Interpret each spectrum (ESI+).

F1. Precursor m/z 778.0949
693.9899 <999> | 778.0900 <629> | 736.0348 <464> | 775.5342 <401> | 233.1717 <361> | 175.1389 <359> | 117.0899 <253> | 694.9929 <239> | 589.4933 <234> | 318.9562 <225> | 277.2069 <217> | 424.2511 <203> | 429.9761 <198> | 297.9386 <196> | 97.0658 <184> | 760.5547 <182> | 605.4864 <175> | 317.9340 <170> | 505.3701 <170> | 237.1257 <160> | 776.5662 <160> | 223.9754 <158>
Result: Low-mass fragments fit 97.0658 C6H9O+. No confident formula. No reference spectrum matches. Elutes at 8.7 min.

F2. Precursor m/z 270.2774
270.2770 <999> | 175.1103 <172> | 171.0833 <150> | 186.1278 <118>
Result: Ion formula probably C17H36NO+. This scan alone may not settle the call. Elutes at 8.6 min.

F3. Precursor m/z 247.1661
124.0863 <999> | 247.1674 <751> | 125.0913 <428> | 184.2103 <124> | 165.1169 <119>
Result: Composition C12H19N6+; not identified further. This scan alone may not settle the call. Confidence 0.93. Elutes at 8.4 min.
Peak assignments: m/z 124.0863 C6H10N3+; m/z 247.1674 C12H19N6+ precursor

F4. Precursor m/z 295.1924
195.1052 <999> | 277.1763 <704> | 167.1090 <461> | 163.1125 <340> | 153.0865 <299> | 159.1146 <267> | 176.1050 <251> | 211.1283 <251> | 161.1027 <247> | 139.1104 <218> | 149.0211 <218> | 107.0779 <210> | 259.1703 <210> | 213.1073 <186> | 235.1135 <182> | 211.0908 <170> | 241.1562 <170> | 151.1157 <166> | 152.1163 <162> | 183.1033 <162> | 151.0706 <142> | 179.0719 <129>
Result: Composition C17H27O4+; not identified further. This scan alone may not settle the call. Some main peaks are unassigned, so the spectrum may be mixed. Elutes at 8.8 min.

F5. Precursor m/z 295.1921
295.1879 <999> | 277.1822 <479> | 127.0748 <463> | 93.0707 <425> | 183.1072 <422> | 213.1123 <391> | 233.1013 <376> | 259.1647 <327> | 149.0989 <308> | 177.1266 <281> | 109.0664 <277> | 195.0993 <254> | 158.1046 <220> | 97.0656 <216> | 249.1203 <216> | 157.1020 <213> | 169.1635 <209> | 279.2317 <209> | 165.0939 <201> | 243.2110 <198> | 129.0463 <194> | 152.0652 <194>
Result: Ion formula probably C17H27O4+. This scan alone may not settle the call. Some main peaks are unassigned, so the spectrum may be mixed. Elutes at 8.9 min.

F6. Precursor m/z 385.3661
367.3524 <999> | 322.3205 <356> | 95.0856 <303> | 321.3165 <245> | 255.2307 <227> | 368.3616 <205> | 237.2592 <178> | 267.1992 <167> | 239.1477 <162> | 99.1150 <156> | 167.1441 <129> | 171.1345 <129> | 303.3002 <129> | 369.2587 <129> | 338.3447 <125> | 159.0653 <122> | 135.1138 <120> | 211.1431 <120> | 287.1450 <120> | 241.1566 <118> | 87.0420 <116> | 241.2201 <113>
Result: Ion formula probably C24H49O3+. This scan alone may not settle the call. Elutes at 9.0 min.

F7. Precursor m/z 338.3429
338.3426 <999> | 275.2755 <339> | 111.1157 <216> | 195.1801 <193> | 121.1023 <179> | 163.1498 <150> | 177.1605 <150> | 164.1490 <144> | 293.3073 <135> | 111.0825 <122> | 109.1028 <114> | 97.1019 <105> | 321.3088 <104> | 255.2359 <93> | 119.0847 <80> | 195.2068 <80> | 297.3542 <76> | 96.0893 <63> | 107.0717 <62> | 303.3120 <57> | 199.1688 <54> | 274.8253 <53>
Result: Composition C22H44NO+; not identified further. This scan alone may not settle the call. Elutes at 8.5 min.

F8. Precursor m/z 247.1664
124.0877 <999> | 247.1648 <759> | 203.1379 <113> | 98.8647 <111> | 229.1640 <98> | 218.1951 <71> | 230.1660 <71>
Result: Composition C12H19N6+; not identified further. This scan alone may not settle the call. Confidence 0.94. Elutes at 8.4 min.
Peak assignments: m/z 124.0877 C6H10N3+; m/z 247.1648 C12H19N6+ precursor

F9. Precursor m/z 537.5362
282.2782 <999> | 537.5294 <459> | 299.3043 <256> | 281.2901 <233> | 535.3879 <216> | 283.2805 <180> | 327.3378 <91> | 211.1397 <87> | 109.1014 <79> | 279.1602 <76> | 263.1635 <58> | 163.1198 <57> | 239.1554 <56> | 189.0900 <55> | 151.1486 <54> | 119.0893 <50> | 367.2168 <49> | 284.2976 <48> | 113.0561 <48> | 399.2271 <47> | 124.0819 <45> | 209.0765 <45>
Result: Ion formula probably C34H69N2O2+. Confidence 0.57. Elutes at 8.4 min.
Ranked candidates for C34H68N2O2 [M+H]+: N-[2-(hexadecanoylamino)ethyl]hexadecanamide, CCCCCCCCCCCCCCCC(=O)NCCNC(=O)CCCCCCCCCCCCCCC (0.29); none of these (0.71)
Peak assignments: m/z 109.1014 C8H13+; m/z 151.1486 C11H19+; m/z 282.2782 C18H36NO+; m/z 299.3043 C18H39N2O+; m/z 327.3378 C20H43N2O+; m/z 537.5294 C34H69N2O2+ precursor

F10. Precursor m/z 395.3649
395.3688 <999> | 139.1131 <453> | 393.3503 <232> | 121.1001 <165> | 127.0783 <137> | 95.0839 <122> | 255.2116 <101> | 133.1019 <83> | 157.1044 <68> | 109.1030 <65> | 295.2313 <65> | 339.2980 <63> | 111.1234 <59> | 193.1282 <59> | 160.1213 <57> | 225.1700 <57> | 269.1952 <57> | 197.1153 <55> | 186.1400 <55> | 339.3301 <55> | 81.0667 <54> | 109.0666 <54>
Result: Ion formula probably C29H47+. This scan alone may not settle the call. Elutes at 8.8 min.

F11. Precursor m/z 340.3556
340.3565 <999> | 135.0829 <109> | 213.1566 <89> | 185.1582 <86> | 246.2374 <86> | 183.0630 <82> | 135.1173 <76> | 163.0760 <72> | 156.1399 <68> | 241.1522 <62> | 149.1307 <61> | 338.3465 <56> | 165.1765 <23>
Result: Ion formula probably C22H46NO+. This scan alone may not settle the call. Elutes at 9.0 min.

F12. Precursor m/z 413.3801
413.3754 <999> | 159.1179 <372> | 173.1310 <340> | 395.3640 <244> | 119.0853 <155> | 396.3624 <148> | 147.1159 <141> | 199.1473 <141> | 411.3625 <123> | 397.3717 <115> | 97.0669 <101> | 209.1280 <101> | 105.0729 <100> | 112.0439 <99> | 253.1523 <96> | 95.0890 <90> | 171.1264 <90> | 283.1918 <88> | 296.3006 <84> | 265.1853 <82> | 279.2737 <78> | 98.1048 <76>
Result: Composition C29H49O+; not identified further. This scan alone may not settle the call. Elutes at 8.5 min.

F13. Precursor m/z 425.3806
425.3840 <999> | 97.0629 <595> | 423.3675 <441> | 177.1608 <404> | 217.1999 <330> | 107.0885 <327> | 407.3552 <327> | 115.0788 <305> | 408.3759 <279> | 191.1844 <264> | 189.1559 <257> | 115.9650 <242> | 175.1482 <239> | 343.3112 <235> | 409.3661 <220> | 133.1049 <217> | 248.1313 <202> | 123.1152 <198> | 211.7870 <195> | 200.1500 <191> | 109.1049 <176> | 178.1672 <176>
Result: No confident formula. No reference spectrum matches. Elutes at 8.9 min.

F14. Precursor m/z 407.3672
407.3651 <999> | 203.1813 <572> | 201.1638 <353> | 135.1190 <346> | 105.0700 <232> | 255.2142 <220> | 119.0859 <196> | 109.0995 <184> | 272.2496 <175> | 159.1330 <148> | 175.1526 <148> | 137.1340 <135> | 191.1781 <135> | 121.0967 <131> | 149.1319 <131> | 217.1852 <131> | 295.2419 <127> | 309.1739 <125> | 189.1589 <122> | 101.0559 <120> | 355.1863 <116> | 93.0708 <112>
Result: Ion formula probably C30H47+. Elutes at 8.7 min.

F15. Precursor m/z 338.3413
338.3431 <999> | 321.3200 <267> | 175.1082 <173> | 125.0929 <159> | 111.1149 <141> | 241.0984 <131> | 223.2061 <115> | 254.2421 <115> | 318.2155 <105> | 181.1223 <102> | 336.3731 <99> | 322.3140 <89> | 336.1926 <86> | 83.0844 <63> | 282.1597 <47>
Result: Ion formula probably C22H44NO+. Elutes at 8.6 min.

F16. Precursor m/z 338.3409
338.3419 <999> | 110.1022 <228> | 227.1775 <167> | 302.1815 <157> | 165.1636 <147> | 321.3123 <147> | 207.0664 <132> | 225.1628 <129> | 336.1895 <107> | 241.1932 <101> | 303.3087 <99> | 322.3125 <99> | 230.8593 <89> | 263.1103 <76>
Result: Ion formula probably C22H44NO+. Elutes at 8.6 min.

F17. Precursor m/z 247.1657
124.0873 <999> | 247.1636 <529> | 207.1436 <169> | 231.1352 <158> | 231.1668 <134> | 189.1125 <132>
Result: The ion at 124.0873 would be the monomer if this is a proton-bound dimer. No confident formula. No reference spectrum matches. Elutes at 8.6 min.

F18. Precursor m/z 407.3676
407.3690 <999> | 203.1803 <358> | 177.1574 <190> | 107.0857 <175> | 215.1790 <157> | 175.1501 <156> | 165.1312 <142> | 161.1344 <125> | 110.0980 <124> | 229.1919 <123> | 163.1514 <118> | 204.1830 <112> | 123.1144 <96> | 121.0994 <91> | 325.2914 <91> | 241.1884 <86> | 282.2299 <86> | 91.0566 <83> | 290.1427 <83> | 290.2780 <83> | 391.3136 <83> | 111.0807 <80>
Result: Composition C30H47+; not identified further. This scan alone may not settle the call. Elutes at 8.6 min.

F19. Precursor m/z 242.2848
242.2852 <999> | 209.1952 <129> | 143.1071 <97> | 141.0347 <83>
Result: Composition C16H36N+; not identified further. This scan alone may not settle the call. Elutes at 8.8 min.

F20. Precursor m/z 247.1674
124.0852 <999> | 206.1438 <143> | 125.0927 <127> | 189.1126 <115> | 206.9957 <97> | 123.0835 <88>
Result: Ion formula probably C12H19N6+. This scan alone may not settle the call. Some main peaks are unassigned, so the spectrum may be mixed. Elutes at 8.5 min.

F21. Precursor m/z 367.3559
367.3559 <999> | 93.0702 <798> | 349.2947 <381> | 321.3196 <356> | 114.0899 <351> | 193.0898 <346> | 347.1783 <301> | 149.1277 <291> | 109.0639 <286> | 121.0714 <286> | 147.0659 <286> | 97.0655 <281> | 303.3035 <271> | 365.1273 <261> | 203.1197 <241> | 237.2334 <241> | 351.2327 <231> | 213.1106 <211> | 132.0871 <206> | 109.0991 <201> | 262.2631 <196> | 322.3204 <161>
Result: Ion formula probably C24H47O2+. Some main peaks are unassigned, so the spectrum may be mixed. Elutes at 9.0 min.

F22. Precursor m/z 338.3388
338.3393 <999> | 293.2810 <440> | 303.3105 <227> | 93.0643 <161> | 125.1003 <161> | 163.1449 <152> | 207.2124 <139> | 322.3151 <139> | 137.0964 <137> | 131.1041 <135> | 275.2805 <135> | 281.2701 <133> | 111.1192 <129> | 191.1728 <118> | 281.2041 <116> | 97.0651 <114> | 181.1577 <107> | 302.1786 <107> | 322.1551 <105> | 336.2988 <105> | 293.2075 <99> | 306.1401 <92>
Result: Composition C22H44NO+; not identified further. This scan alone may not settle the call. Elutes at 8.5 min.

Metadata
Acquired on: maXis
Run type: blank
Study: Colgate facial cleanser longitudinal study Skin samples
Tags: Facial cleanser, skin, temporal
Accession: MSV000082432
